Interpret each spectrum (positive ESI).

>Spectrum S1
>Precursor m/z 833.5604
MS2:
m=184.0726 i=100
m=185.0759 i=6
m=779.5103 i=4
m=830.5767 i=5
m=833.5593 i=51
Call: Ion formula probably C43H82N2O11P+. It comes off at 9.0 min.

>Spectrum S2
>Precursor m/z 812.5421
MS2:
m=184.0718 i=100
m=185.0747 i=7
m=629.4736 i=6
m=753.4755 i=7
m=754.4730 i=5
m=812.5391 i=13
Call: Composition C44H79NO10P+; not identified further. A better scan would help confirm this. It comes off at 9.1 min.

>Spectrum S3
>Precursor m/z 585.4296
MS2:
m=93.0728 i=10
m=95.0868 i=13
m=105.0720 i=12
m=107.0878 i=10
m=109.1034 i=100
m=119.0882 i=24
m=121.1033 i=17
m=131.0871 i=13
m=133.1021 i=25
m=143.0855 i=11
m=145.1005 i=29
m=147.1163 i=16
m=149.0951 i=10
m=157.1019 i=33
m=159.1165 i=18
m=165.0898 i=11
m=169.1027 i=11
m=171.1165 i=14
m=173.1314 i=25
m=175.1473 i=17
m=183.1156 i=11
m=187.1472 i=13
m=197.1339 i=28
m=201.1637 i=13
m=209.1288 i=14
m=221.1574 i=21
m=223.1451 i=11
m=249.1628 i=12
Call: Composition C40H57O3+; not identified further. It comes off at 9.2 min.

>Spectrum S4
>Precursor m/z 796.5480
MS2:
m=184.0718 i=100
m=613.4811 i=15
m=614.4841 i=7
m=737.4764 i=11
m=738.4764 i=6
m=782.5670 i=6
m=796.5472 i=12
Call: Precursor loses C3H9N to 737.4764. Ion formula probably C42H80NNaO9P+. Likely class: Glycerophospholipids. It comes off at 9.8 min.

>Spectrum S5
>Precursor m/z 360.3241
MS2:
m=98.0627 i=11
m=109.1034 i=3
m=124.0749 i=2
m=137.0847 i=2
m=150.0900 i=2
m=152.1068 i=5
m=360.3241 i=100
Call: Composition C22H43NNaO+; not identified further. This ion alone may not settle the call. It comes off at 9.9 min.

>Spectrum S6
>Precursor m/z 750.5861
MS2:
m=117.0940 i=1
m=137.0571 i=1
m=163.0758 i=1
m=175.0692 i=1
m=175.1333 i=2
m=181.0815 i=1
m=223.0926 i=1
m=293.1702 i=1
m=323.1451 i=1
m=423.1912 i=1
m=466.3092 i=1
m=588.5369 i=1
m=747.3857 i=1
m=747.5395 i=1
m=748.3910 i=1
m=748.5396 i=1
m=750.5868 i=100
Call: Precursor loses C6H10O5 to 588.5369. Tentatively the lipid HexCer 36:1;O2 (C42H81NO8, [M+Na]+). This ion alone may not settle the call. It comes off at 11.2 min.

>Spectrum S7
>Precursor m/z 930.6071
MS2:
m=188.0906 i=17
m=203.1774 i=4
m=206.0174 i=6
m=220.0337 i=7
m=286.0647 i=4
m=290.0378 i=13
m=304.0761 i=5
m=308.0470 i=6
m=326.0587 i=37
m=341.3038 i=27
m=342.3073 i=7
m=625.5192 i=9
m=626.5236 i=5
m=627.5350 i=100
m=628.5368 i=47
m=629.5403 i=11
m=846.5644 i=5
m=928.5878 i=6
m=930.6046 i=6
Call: Tentatively CCCCCC=CCC=CCC=CCC=CCCCC(=O)OC(COC(=O)CCCCCCCCCCCCCCCCC)COP(=O)(O)OCCNCC1(O)OCC(O)C(O)C1O or a related isomer (C49H88NO13P, [M+H]+). Likely class: Glycerophospholipids. It comes off at 13.2 min.

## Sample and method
Source given for the study: food metagenome
Acquired on: maXis
Extract: ethanol
Material: food and beverage
Method: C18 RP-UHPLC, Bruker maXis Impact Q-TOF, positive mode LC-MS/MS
Project: Global Foodomics dataset 3500
